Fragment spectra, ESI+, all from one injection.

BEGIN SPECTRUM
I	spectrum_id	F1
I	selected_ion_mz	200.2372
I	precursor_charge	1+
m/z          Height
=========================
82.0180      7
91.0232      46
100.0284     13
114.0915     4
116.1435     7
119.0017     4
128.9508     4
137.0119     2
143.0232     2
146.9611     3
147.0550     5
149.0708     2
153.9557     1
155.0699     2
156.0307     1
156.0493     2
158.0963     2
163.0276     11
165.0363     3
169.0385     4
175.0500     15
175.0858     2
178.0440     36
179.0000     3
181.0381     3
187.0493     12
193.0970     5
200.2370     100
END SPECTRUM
Best ion formula, uncertain: C13H30N+. Much of the strong signal is not assigned to this ion. tR 2.9 min.

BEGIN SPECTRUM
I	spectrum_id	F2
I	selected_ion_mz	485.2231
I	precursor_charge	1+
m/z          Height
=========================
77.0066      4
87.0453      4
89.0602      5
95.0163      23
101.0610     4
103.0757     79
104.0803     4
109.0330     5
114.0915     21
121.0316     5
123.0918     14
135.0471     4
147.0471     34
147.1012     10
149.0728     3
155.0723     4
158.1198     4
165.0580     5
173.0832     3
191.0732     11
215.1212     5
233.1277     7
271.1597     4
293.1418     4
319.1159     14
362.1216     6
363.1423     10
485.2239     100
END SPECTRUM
Best ion formula, uncertain: C25H30N6NaO3+. A better scan would help confirm this. tR 2.9 min.
Peaks: m/z 87.0453 C4H7O2+; m/z 101.0610 C5H9O2+; m/z 103.0757 C5H11O2+; m/z 114.0915 C6H12NO+; m/z 123.0918 C7H11N2+; m/z 147.1012 C7H15O3+; m/z 149.0728 C8H9N2O+; m/z 173.0832 C9H9N4+; m/z 293.1418 C17H17N4O+; m/z 362.1216 C17H17N5NaO3+; m/z 485.2239 C25H30N6NaO3+ precursor

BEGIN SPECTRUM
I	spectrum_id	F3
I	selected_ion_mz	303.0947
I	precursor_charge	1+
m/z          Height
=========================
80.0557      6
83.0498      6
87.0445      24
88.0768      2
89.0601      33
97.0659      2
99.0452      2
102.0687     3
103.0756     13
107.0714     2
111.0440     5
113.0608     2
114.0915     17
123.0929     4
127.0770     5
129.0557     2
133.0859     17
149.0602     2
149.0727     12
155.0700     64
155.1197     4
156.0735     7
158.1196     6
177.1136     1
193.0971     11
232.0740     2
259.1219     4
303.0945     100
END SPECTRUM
Small ions: 127.0770 C7H11O2+, 123.0929 C7H11N2+, 89.0601 C4H9O2+, 87.0445 C4H7O2+. tR 2.9 min.

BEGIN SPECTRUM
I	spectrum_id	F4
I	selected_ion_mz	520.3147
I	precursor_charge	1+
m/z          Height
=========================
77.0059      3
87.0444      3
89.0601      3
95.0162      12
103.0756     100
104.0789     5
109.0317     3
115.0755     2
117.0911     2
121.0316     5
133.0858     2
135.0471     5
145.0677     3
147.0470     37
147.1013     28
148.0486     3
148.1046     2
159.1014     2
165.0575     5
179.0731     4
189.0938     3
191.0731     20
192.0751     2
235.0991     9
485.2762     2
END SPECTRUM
Best ion formula, uncertain: C22H50NO10S+. tR 2.9 min.
Peaks: m/z 95.0162 C2H7O2S+; m/z 103.0756 C5H11O2+; m/z 121.0316 C4H9O2S+; m/z 135.0471 C5H11O2S+; m/z 147.0470 C6H11O2S+; m/z 147.1013 C7H15O3+; m/z 165.0575 C6H13O3S+; m/z 179.0731 C7H15O3S+; m/z 191.0731 C8H15O3S+

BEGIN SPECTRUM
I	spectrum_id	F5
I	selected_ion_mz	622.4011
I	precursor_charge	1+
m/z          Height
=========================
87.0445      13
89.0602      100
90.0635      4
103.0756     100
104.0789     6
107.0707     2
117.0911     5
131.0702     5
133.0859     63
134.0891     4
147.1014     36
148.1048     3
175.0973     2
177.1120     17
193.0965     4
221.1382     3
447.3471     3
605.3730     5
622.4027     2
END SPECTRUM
Tentatively COCCOCCOCCOCCOCCOCCOCCOCCOCCOCCOCCOCCOCCO (C27H56O14, [M+NH4]+). Class: Organooxygen compounds. tR 2.9 min.
Structure candidates for C27H56O14 [M+NH4]+, most likely first: COCCOCCOCCOCCOCCOCCOCCOCCOCCOCCOCCOCCOCCO, p=0.65; something else, p=0.35
Peaks: m/z 87.0445 C4H7O2+; m/z 89.0602 C4H9O2+; m/z 103.0756 C5H11O2+; m/z 117.0911 C6H13O2+; m/z 131.0702 C6H11O3+; m/z 133.0859 C6H13O3+; m/z 147.1014 C7H15O3+; m/z 177.1120 C8H17O4+; m/z 605.3730 C27H57O14+ loss of NH3; m/z 622.4027 C27H60NO14+ precursor

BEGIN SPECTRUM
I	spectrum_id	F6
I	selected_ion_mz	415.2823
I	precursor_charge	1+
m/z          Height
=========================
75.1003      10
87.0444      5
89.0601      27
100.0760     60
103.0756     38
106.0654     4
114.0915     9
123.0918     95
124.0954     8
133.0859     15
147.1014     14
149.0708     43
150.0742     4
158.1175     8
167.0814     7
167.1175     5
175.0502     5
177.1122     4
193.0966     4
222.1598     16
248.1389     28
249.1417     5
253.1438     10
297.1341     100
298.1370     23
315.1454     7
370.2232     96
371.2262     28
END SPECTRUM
Losses from the precursor: C2H7N to 370.2232. Small ions: 89.0601 C4H9O2+, 87.0444 C4H7O2+. Formula candidates: C21H39N2O6+ (score 0.11, explains 72%). tR 2.9 min.

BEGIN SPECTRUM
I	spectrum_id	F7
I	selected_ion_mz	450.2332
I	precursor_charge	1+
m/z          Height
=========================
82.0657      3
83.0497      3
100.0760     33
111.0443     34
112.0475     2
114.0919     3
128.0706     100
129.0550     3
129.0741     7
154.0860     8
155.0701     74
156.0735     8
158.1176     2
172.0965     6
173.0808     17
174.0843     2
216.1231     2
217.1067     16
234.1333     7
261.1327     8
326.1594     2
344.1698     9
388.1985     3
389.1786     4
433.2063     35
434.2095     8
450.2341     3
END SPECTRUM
Best ion formula, uncertain: C20H36NO10+. tR 3.0 min.
Peaks: m/z 111.0443 C6H7O2+; m/z 154.0860 C8H12NO2+; m/z 172.0965 C8H14NO3+; m/z 173.0808 C8H13O4+; m/z 217.1067 C10H17O5+; m/z 234.1333 C10H20NO5+; m/z 261.1327 C12H21O6+; m/z 344.1698 C16H26NO7+; m/z 433.2063 C20H33O10+ loss of NH3; m/z 450.2341 C20H36NO10+ precursor

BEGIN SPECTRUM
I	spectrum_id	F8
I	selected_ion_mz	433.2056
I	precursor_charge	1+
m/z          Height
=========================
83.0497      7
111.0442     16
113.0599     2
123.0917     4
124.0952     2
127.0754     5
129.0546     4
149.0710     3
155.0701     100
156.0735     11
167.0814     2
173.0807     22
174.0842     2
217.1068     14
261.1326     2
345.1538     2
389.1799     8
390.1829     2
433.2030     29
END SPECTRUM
Tentatively 1,4,7,14,17,20-hexaoxacyclohexacosane-8,13,21,26-tetrone, O=C1CCCCC(=O)OCCOCCOC(=O)CCCCC(=O)OCCOCCO1 (C20H32O10, [M+H]+). Class: Carboxylic acids and derivatives. tR 3.0 min.
Structure candidates for C20H32O10 [M+H]+, most likely first: 1,4,7,14,17,20-hexaoxacyclohexacosane-8,13,21,26-tetrone, O=C1CCCCC(=O)OCCOCCOC(=O)CCCCC(=O)OCCOCCO1, p=0.67; something else, p=0.33
Peaks: m/z 83.0497 C5H7O+; m/z 111.0442 C6H7O2+; m/z 127.0754 C7H11O2+; m/z 129.0546 C6H9O3+; m/z 173.0807 C8H13O4+; m/z 217.1068 C10H17O5+; m/z 389.1799 C18H29O9+ loss of C2H4O; m/z 433.2030 C20H33O10+ precursor

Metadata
Organism: Homo sapiens
Mass spectrometer: Q Exactive
Preparation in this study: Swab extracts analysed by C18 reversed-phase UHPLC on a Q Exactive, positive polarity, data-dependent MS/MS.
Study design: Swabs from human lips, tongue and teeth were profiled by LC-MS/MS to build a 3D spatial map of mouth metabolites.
Method: C18 RP-UHPLC, Q Exactive, positive mode
Material: mouth swab
Dataset: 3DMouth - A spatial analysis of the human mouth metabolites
